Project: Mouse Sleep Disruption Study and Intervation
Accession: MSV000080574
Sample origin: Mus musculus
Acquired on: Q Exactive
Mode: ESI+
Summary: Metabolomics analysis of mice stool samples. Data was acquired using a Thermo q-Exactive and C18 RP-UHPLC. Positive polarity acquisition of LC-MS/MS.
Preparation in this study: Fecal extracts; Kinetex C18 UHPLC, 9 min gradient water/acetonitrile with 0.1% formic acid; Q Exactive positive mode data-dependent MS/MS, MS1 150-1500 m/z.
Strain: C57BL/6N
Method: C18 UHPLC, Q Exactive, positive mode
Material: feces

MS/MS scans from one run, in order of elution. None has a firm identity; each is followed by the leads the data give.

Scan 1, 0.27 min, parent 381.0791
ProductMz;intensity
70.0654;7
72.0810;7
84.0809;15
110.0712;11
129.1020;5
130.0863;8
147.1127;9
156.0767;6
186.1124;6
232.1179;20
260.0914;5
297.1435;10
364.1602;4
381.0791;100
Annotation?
Small ions: 147.1127 C6H15N2O2+, 130.0863 C6H12NO2+, 84.0809 C5H10N+, 72.0810 C4H10N+, 70.0654 C4H8N+.

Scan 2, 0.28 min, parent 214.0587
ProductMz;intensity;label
70.0654;69;C4H8N+
72.0810;41;C4H10N+
84.0809;20;C5H10N+
86.0965;11;C5H12N+
110.0712;100;C5H8N3+
111.0746;7;
116.0705;44;C5H10NO2+ loss of CH3KN2O
122.0711;8;C6H8N3+ loss of H5KO3
156.0767;37;C6H10N3O2+ loss of H3KO
167.0927;10;
187.0564;9;
195.0876;14;
198.1122;17;
214.0576;29;C6H13KN3O3+ precursor
Best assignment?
Tentative composition C6H13KN3O3+. (p = 0.76).
Candidates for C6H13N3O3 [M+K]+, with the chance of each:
  Citrulline, NC(=O)NCCCC(N)C(=O)O, p=43%
  other, p=57%

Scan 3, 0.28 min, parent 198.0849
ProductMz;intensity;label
72.0810;19;C4H10N+
73.0287;17;C3H5O2+
84.0809;24;C5H10N+
85.0285;16;C4H5O2+
86.0965;22;C5H12N+
110.0712;45;C5H8N3+ loss of CH5NaO3
138.0525;70;C5H9NNaO2+ loss of CH4N2O
152.0703;36;
153.0634;79;C5H10N2NaO2+ loss of CH3NO
154.0497;21;
155.0791;24;C5H12N2NaO2+ loss of HNCO
156.0766;24;C6H10N3O2+ loss of H3NaO
181.0592;43;C6H10N2NaO3+ loss of NH3
198.0843;100;C6H13N3NaO3+ precursor
What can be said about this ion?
[M+Na]+ of C6H13N3O3, probably Citrulline, NC(=O)NCCCC(N)C(=O)O. (p = 0.80).
Candidates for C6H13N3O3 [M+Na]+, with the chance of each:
  Citrulline, NC(=O)NCCCC(N)C(=O)O, p=80%
  other, p=20%

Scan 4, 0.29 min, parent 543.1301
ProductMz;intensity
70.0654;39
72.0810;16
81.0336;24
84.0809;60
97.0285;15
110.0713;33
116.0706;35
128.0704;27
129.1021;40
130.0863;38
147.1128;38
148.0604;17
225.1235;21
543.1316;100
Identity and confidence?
Small ions: 147.1128 C6H15N2O2+, 130.0863 C6H12NO2+, 116.0706 C5H10NO2+, 97.0285 C5H5O2+, 84.0809 C5H10N+, 81.0336 C5H5O+, 72.0810 C4H10N+, 70.0654 C4H8N+.

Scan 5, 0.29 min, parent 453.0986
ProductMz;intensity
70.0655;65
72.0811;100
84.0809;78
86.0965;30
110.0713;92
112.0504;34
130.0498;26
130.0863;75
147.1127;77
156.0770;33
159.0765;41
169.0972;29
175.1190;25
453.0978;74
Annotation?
Small ions: 169.0972 C8H13N2O2+, 159.0765 C6H11N2O3+, 147.1127 C6H15N2O2+, 130.0863 C6H12NO2+, 130.0498 C5H8NO3+, 112.0504 C4H6N3O+, 86.0965 C5H12N+, 84.0809 C5H10N+, 72.0811 C4H10N+, 70.0655 C4H8N+.

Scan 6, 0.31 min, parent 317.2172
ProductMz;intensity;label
70.0654;100;C4H8N+
72.0810;47;C4H10N+
84.0808;78;C5H10N+
86.0965;47;C5H12N+
116.0705;20;C5H10NO2+
129.1021;71;
130.0498;25;C5H8NO3+
130.0861;50;C6H12NO2+
137.0456;29;C5H5N4O+
143.1178;85;C7H15N2O+
147.0763;34;C5H11N2O3+
147.1126;69;C6H15N2O2+
171.1127;27;C8H15N2O2+
317.2180;54;C14H29N4O4+ precursor
What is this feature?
Tentatively isoleucylglycyllysine, CCC(C)C(N)C(=O)NCC(=O)NC(CCCCN)C(=O)O or a related isomer (C14H28N4O4, [M+H]+). Likely class: Polypeptides. (p = 0.51).
Candidates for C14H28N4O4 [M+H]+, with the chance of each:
  leucylglycyllysine, CC(C)CC(N)C(=O)NCC(=O)NC(CCCCN)C(=O)O, p=9%
  isoleucylglycyllysine, CCC(C)C(N)C(=O)NCC(=O)NC(CCCCN)C(=O)O, p=7%
  glycylisoleucyllysine, CCC(C)C(NC(=O)CN)C(=O)NC(CCCCN)C(=O)O, p=4%
  other, p=80%

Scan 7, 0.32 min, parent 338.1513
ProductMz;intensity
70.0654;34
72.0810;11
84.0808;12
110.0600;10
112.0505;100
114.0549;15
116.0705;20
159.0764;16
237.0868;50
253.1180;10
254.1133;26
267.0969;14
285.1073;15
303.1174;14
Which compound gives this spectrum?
Formula candidates: C16H21FN3O4+, score 0.85. The first would be C16H20FN3O4 as [M+H]+. Under C16H21FN3O4+: fragment formulas: 254.1133 C11H16N3O4+, 253.1180 C12H17N2O4+, 237.0868 C11H13N2O4+, 159.0764 C6H11N2O3+, 116.0705 C5H10NO2+, 112.0505 C4H6N3O+, 110.0600 C6H8NO+, 84.0808 C5H10N+, 72.0810 C4H10N+, 70.0654 C4H8N+.

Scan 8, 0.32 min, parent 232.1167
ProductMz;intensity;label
70.0654;10;C4H8N+
72.0810;69;C4H10N+
84.0808;8;C5H10N+
86.0965;100;C5H12N+
116.0705;12;C5H10NO2+
120.0654;6;
131.0576;7;
133.0606;9;
168.1018;10;C9H14NO2+ loss of CH2O2 + H2O
186.1123;34;C9H16NO3+ loss of CH2O2
196.0604;5;
204.1228;5;C9H18NO4+ loss of CO
214.1068;12;C10H16NO4+ loss of H2O
232.1176;13;C10H18NO5+ precursor
Best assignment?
Ion C10H18NO5+, likely [M+H]+ of C10H17NO5; structure open. Likely class: Carboxylic acids and derivatives. This scan alone may not settle the call. (p = 0.72)

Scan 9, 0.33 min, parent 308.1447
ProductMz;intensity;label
70.0654;22;C4H8N+
84.0808;37;C5H10N+
122.0235;22;C6H4NO2+
128.0705;24;C6H10NO2+
130.0497;13;C5H8NO3+
130.0862;19;C6H12NO2+
159.0764;18;C6H11N2O3+
225.0875;15;C10H13N2O4+ loss of CH9NO3
225.1229;21;
237.0868;100;C11H13N2O4+ loss of H9NO3
254.1132;15;C11H16N3O4+ loss of 3 H2O
255.0964;15;C11H15N2O5+ loss of 2 H2O + NH3
273.1080;29;C11H17N2O6+ loss of H2O + NH3
273.1441;14;
Which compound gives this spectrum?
Tentative composition C11H22N3O7+. Another ion of the same compound would help confirm this. (p = 0.55)

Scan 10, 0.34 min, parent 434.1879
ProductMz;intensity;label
70.0654;38;C4H8N+
72.0810;53;C4H10N+
84.0444;17;C4H6NO+
84.0808;22;C5H10N+
102.0549;17;C4H8NO2+
110.0712;17;C5H8N3+
127.0864;16;C6H11N2O+
129.1023;16;
147.0761;16;C5H11N2O3+
159.0766;17;C6H11N2O3+
169.0971;40;C8H13N2O2+
182.0807;19;C9H12NO3+
201.0686;22;
434.1878;100;C17H32N5O4S2+ precursor
Best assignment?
Ion C17H32N5O4S2+, likely [M+H]+ of C17H31N5O4S2; structure open. This scan alone may not settle the call. (p = 0.81)

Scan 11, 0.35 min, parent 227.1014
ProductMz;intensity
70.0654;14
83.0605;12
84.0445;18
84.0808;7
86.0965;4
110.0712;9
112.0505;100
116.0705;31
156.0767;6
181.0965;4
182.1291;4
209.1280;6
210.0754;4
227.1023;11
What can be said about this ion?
Ion C10H15N2O4+, likely [M+H]+ of C10H14N2O4; structure open.

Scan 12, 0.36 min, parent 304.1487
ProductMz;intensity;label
70.0654;15;C4H8N+
72.0810;100;C4H10N+
84.0808;12;C5H10N+
86.0965;55;C5H12N+
116.0705;15;C5H10NO2+
129.1021;26;
130.0497;14;C5H8NO3+
133.0606;12;C4H9N2O3+
143.1178;21;C7H15N2O+
147.0763;18;C5H11N2O3+
171.1128;11;C8H15N2O2+
171.1491;19;C9H19N2O+
186.1237;12;C8H16N3O2+
187.0713;10;C7H11N2O4+
What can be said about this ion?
Tentatively Val-Gly-Glu, CC(C)C(N)C(=O)NCC(=O)NC(CCC(=O)O)C(=O)O or a related isomer (C12H21N3O6, [M+H]+). (p = 0.52).
Candidates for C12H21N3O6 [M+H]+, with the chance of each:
  Val-Gly-Glu, CC(C)C(N)C(=O)NCC(=O)NC(CCC(=O)O)C(=O)O, p=43%
  Gly-Val-Glu, CC(C)C(NC(=O)CN)C(=O)NC(CCC(=O)O)C(=O)O, p=3%
  other, p=54%

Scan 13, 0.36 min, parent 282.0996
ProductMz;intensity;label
81.0336;27;C5H5O+
88.0393;14;C3H6NO2+
104.0528;27;C4H10NS+
131.0576;13;
133.0316;51;C5H9O2S+
136.0756;37;C8H10NO+
150.0583;18;C5H12NO2S+
182.0633;23;C9H12NOS+
190.0708;20;C7H12NO5+ loss of C3H8OS
200.0737;35;C9H14NO2S+ loss of CH6O4
218.0845;28;C9H16NO3S+ loss of CH2O2 + H2O
246.0791;100;C10H16NO4S+ loss of 2 H2O
247.0823;14;
264.0895;63;C10H18NO5S+ loss of H2O
Best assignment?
Ion C10H20NO6S+, likely [M+H]+ of C10H19NO6S; structure open. (p = 0.86).
Candidates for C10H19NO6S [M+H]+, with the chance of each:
  CSCCC(NCC(=O)C(O)C(O)CO)C(=O)O, p=12%
  other, p=88%

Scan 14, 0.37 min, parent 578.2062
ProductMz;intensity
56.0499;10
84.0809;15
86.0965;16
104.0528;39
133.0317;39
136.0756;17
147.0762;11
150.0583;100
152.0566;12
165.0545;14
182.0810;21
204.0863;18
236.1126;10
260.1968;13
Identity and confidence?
Small ions: 147.0762 C5H11N2O3+, 136.0756 C8H10NO+, 86.0965 C5H12N+, 84.0809 C5H10N+, 56.0499 C3H6N+.

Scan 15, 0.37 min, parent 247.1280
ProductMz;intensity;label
72.0810;55;C4H10N+
83.0604;7;C4H7N2+
84.0444;24;C4H6NO+
86.0965;100;C5H12N+
87.0997;6;
118.0861;26;C5H12NO2+
129.1021;9;
148.0602;7;C5H10NO4+ loss of C5H9NO
183.1126;51;C9H15N2O2+ loss of CH2O2 + H2O
184.1161;6;
200.1277;8;
228.1351;16;
229.1179;27;C10H17N2O4+ loss of H2O
247.1283;5;C10H19N2O5+ precursor
Identity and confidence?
Ion C10H19N2O5+, likely [M+H]+ of C10H18N2O5; structure open. Likely class: Carboxylic acids and derivatives. (p = 0.99).
Candidates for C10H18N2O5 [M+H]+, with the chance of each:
  Ile-Asp, CCC(C)C(N)C(=O)NC(CC(=O)O)C(=O)O, p=13%
  Leu-Asp, CC(C)CC(N)C(=O)NC(CC(=O)O)C(=O)O, p=11%
  Asp-Ile, CCC(C)C(NC(=O)C(N)CC(=O)O)C(=O)O, p=7%
  other, p=69%

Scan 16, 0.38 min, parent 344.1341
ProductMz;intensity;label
70.0654;52;C4H8N+
72.0810;28;C4H10N+
84.0808;33;C5H10N+
129.1021;53;
130.0497;18;C5H8NO3+
136.0756;37;C8H10NO+
147.0763;38;
148.0755;32;C9H10NO+
165.0546;44;C9H9O3+
182.0810;40;C9H12NO3+
280.1172;49;C14H18NO5+ loss of CH2O2 + H2O
308.1119;61;C15H18NO6+ loss of 2 H2O
326.1229;100;C15H20NO7+ loss of H2O
327.1262;20;
Best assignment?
Tentatively N-Fructosyl tyrosine, O=C(O)C(Cc1ccc(O)cc1)NCC1(O)OC(CO)C(O)C1O or a related isomer (C15H21NO8, [M+H]+). Likely class: Carboxylic acids and derivatives. (p = 0.69).
Candidates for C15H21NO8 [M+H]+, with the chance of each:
  N-Fructosyl tyrosine, O=C(O)C(Cc1ccc(O)cc1)NCC1(O)OC(CO)C(O)C1O, p=11%
  N-(1-deoxy-fructopyranos-1-yl)-tyrosine betaine, O=C(O)C(Cc1ccc(O)cc1)NCC1(O)OCC(O)C(O)C1O, p=4%
  O=C(O)C(Cc1ccc(O)cc1)NC1(CO)OC(CO)C(O)C1O, p=4%
  other, p=81%

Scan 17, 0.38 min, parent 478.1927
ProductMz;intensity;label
72.0810;19;C4H10N+
84.0808;8;C5H10N+
86.0965;31;C5H12N+
123.0439;10;C7H7O2+
129.1020;9;
136.0756;58;C8H10NO+
143.1177;11;
147.0439;7;C9H7O2+
165.0546;70;C9H9O3+
166.0582;7;
171.1127;9;
182.0811;100;C9H12NO3+
183.0849;9;
380.1301;7;
Annotation?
Tentative composition C20H32NO12+. (p = 0.74)

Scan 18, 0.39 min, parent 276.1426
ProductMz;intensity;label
72.0810;60;C4H10N+
86.0965;100;C5H12N+
88.0393;29;C3H6NO2+
118.0861;22;C5H12NO2+
129.1021;33;
131.0814;49;
132.1017;36;C6H14NO2+
143.1178;22;
159.0764;40;
159.1127;39;
212.1274;25;C11H18NO3+ loss of CH2O2 + H2O
230.1385;83;C11H20NO4+ loss of CH2O2
258.1322;67;C12H20NO5+ loss of H2O
276.1433;66;C12H22NO6+ precursor
Annotation?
Tentative composition C12H22NO6+. This scan alone may not settle the call. (p = 0.78)

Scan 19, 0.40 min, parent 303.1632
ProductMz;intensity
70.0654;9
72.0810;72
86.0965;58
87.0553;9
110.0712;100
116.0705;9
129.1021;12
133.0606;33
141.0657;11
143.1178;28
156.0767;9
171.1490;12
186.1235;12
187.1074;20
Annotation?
Small ions: 116.0705 C5H10NO2+, 87.0553 C3H7N2O+, 86.0965 C5H12N+, 72.0810 C4H10N+, 70.0654 C4H8N+.

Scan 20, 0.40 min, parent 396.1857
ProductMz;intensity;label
73.0287;15;C3H5O2+
86.0965;30;C5H12N+
110.0712;7;
132.1018;13;C6H14NO2+
164.1070;10;C10H14NO+
200.1279;40;C10H18NO3+
218.1387;15;C10H20NO4+
228.1230;17;C11H18NO4+
246.1333;100;C11H20NO5+
247.1367;13;
311.1593;18;
332.1701;7;C15H26NO7+ loss of CH2O2 + H2O
359.1814;9;
378.1755;13;C16H28NO9+ loss of H2O
What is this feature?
Ion C16H30NO10+, likely [M+H]+ of C16H29NO10; structure open. (p = 0.76)

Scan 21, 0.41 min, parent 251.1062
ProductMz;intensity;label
56.0499;10;C3H6N+
74.0603;75;C3H8NO+
84.0445;8;C4H6NO+
84.0808;6;C5H10N+
86.0965;9;C5H12N+
104.0528;11;C4H10NS+
117.0545;6;C5H9O3+
133.0316;11;C5H9O2S+
136.0617;100;
150.0583;48;C5H12NO2S+
157.0972;10;C7H13N2O2+ loss of C2H6O2S
186.1123;6;C9H16NO3+ loss of H3NOS
190.0530;13;C7H12NO3S+ loss of C2H7NO
251.1056;12;C9H19N2O4S+ precursor
Identity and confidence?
[M+H]+ of C9H18N2O4S; probably Thr-Met, CSCCC(NC(=O)C(N)C(C)O)C(=O)O or a near isomer. Likely class: Carboxylic acids and derivatives. (p = 0.73).
Candidates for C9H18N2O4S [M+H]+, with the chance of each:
  Thr-Met, CSCCC(NC(=O)C(N)C(C)O)C(=O)O, p=73%
  other, p=27%

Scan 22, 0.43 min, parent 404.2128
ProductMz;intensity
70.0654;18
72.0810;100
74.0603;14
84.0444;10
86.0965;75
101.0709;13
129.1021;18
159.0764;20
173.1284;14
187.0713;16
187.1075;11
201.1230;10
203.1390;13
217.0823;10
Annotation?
Formula candidates: C16H30N5O7+, score 0.11. Small ions: 159.0764 C6H11N2O3+, 101.0709 C4H9N2O+, 86.0965 C5H12N+, 84.0444 C4H6NO+, 74.0603 C3H8NO+, 72.0810 C4H10N+, 70.0654 C4H8N+.

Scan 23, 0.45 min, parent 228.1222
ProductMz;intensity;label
69.0702;14;C5H9+
70.0654;74;C4H8N+
72.0810;100;C4H10N+
84.0445;50;C4H6NO+
84.0809;55;C5H10N+
86.0965;79;C5H12N+
110.0712;29;
116.0706;24;C5H10NO2+
118.0861;30;C5H12NO2+
129.1021;57;
156.0768;14;
182.1172;36;C10H16NO2+ loss of CH2O2
183.1123;56;
228.1224;56;C11H18NO4+ precursor
Identity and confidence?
Ion C11H18NO4+, likely [M+H]+ of C11H17NO4; structure open. Likely class: Carboxylic acids and derivatives. (p = 0.78).
Candidates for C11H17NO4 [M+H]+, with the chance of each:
  CCC(C)C(NC(=O)C=CC(C)=O)C(=O)O (in silico), p=12%
  CC(=O)C=CC(=O)NC(CC(C)C)C(=O)O (in silico), p=3%
  other, p=85%

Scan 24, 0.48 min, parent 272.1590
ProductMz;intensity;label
70.0654;100;C4H8N+
72.0810;30;C4H10N+
84.0444;7;C4H6NO+
84.0808;16;C5H10N+
86.0965;26;C5H12N+
110.0713;7;C5H8N3+
116.0706;19;C5H10NO2+
127.0865;85;C6H11N2O+
129.1021;11;
155.0814;49;C7H11N2O2+
159.0765;9;C6H11N2O3+
173.0920;28;C7H13N2O3+ loss of C5H9NO
215.1391;17;C10H19N2O3+ loss of C2H3NO
272.1583;10;C12H22N3O4+ precursor
Which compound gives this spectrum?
Tentatively Gly-Pro-Val, CC(C)C(NC(=O)C1CCCN1C(=O)CN)C(=O)O or a related isomer (C12H21N3O4, [M+H]+). Likely class: Polypeptides. (p = 0.64).
Candidates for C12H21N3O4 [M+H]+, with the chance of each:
  Gly-Pro-Val, CC(C)C(NC(=O)C1CCCN1C(=O)CN)C(=O)O, p=64%
  other, p=36%

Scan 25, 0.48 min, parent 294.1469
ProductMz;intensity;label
72.0810;10;C4H10N+
84.0445;16;C4H6NO+
84.0808;83;C5H10N+
86.0965;17;C5H12N+
120.0807;100;
129.1021;27;
130.0498;44;C5H8NO3+
136.0756;12;C8H10NO+
147.0763;72;C5H11N2O3+
230.1385;16;
258.1331;21;
276.1436;31;
277.1514;9;
294.1446;15;C14H20N3O4+ precursor
Identity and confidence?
Ion C14H20N3O4+, likely [M+H]+ of C14H19N3O4; structure open. (p = 0.75)

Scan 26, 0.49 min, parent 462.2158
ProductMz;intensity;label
70.0654;25;C4H8N+
72.0810;100;C4H10N+
74.0603;31;C3H8NO+
84.0444;23;C4H6NO+
84.0809;20;C5H10N+
86.0965;87;C5H12N+
101.0710;26;C4H9N2O+
102.0549;18;C4H8NO2+
129.1021;32;
159.0765;18;C6H11N2O3+
187.1439;48;C9H19N2O2+
201.1232;19;C9H17N2O3+
215.1391;19;C10H19N2O3+
217.1545;21;C10H21N2O3+
Which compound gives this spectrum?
Tentative composition C18H32N5O9+. This scan alone may not settle the call. (p = 0.65)

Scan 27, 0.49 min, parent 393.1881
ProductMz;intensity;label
70.0654;36;C4H8N+
72.0810;28;C4H10N+
84.0444;33;C4H6NO+
84.0809;22;C5H10N+
86.0965;55;C5H12N+
102.0549;37;C4H8NO2+
104.0528;41;
120.0807;25;
150.0583;62;
164.1069;49;C10H14NO+
181.0606;28;C8H9N2O3+
200.1269;35;C10H18NO3+
217.0818;39;C8H13N2O5+
339.1548;100;C16H23N2O6+ loss of 3 H2O
What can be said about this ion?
Tentative composition C16H29N2O9+. This scan alone may not settle the call. (p = 0.70)

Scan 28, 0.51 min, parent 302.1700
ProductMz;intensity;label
60.0448;12;C2H6NO+
70.0654;100;C4H8N+
72.0810;25;C4H10N+
84.0808;6;C5H10N+
86.0965;27;C5H12N+
110.0712;19;C5H8N3+
116.0705;10;C5H10NO2+
118.0861;7;C5H12NO2+
157.0972;62;C7H13N2O2+
185.0919;40;C8H13N2O3+
200.1393;19;C9H18N3O2+
215.1391;71;C10H19N2O3+ loss of C3H5NO2
216.1425;8;
302.1702;17;C13H24N3O5+ precursor
What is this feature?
Tentatively Ser-Pro-Val, CC(C)C(NC(=O)C1CCCN1C(=O)C(N)CO)C(=O)O or a related isomer (C13H23N3O5, [M+H]+). Likely class: Carboxylic acids and derivatives. (p = 0.70).
Candidates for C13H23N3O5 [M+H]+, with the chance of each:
  Ser-Pro-Val, CC(C)C(NC(=O)C1CCCN1C(=O)C(N)CO)C(=O)O, p=70%
  other, p=30%

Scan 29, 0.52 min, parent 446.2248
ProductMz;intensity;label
70.0654;25;C4H8N+
72.0810;51;C4H10N+
84.0445;17;C4H6NO+
84.0809;31;C5H10N+
86.0965;100;C5H12N+
102.0549;17;C4H8NO2+
120.0807;17;
129.1021;39;
130.0497;15;C5H8NO3+
147.0763;28;C5H11N2O3+
187.0712;15;C7H11N2O4+
201.0868;22;C8H13N2O4+
201.1230;13;C9H17N2O3+
229.1179;14;C10H17N2O4+
Best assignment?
Ion C18H32N5O8+, likely [M+H]+ of C18H31N5O8; structure open. (p = 0.77)
